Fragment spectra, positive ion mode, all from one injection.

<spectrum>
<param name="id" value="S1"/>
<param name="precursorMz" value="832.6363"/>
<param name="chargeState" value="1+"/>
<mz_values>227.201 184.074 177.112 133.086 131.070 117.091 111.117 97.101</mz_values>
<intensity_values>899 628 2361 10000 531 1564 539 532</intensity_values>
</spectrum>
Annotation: Tentatively CCCCCCCCCCCCCCCCOCCOCCOCCOCCOCCOCCOCCOCCOCCOCCOCCOCCOCCO or a related isomer (C42H86O14, [M+NH4]+). Likely class: Organooxygen compounds. RT = 24.9 min.
Chance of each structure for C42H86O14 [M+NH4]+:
  0.47 CCCCCCCCCCCCCCCCOCCOCCOCCOCCOCCOCCOCCOCCOCCOCCOCCOCCOCCO
  0.53 none of these

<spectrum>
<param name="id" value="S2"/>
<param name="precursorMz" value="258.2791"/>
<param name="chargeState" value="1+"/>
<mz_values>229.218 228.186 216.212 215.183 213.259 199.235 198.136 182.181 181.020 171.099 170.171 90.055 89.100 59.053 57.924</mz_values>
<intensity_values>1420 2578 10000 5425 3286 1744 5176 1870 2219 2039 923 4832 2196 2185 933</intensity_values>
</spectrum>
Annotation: Ion formula C16H36NO+; adduct and structure open. This scan alone may not settle the call. Some main peaks are unassigned, so the spectrum may be mixed. RT = 24.7 min

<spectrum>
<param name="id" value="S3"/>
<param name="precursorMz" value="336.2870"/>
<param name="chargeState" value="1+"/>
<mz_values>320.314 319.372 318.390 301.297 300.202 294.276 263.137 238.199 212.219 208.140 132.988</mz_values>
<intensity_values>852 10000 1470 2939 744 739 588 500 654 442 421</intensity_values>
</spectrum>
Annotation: Ion formula C19H39NNaO2+; adduct and structure open. This ion alone may not settle the call. Some main peaks are unassigned, so the spectrum may be mixed. RT = 25.0 min

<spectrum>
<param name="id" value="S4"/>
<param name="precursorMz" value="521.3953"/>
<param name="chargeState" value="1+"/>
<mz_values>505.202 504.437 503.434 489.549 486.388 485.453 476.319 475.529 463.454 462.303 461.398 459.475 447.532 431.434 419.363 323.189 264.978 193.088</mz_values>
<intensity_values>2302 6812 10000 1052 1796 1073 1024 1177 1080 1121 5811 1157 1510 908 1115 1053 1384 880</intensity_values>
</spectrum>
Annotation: Ion formula probably C30H53N2O5+. This scan alone may not settle the call. Some main peaks are unassigned, so the spectrum may be mixed. RT = 24.7 min

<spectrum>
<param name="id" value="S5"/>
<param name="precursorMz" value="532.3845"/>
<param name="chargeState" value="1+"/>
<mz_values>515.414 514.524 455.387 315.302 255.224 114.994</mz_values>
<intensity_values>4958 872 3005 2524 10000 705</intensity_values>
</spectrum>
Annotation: Ion formula C28H54NO8+; adduct and structure open. This scan alone may not settle the call. Some main peaks are unassigned, so the spectrum may be mixed. RT = 25.2 min

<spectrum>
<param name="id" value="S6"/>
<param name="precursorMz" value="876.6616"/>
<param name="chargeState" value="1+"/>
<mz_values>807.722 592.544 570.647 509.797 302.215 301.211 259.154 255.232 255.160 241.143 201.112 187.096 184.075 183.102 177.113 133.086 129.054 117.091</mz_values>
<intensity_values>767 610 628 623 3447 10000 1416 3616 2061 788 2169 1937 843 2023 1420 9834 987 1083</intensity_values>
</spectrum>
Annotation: Ion C44H94NO15+, likely [M+NH4]+ of C44H90O15; structure open. This scan alone may not settle the call. RT = 24.8 min.
Chance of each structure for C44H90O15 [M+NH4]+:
  0.35 CCCCCCCCCCCCCCCCOCCOCCOCCOCCOCCOCCOCCOCCOCCOCCOCCOCCOCCOCCO
  0.65 none of these

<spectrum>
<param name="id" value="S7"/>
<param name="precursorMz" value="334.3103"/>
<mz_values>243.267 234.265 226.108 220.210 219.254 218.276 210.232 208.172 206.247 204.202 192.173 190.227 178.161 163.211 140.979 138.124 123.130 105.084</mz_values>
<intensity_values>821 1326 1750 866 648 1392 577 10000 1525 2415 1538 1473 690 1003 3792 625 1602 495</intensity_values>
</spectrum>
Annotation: Ion formula C22H40NO+; adduct and structure open. This scan alone may not settle the call. Some main peaks are unassigned, so the spectrum may be mixed. RT = 25.0 min

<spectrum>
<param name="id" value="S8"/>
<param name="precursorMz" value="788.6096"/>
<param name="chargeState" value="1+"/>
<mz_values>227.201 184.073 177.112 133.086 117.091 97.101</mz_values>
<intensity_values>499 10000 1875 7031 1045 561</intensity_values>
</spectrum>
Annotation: Low-mass fragments fit 133.086 C6H13O3+, 117.091 C6H13O2+, 97.101 C7H13+. Often a marker: 133.086 (polyethylene glycol unit); isomers are possible. No formula scored well. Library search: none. RT = 25.2 min

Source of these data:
Organism: Homo sapiens
Acquired on: LTQ Orbitrap Velos
Preparation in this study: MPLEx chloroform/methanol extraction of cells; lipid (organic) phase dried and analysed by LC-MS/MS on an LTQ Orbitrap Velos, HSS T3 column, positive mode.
Sample: method: lipidomics LC-MS/MS, positive mode, HSS T3, LTQ Orbitrap Velos; treatment: icMERS-CoV infection; time: 12 h; material: primary lung fibroblasts
Data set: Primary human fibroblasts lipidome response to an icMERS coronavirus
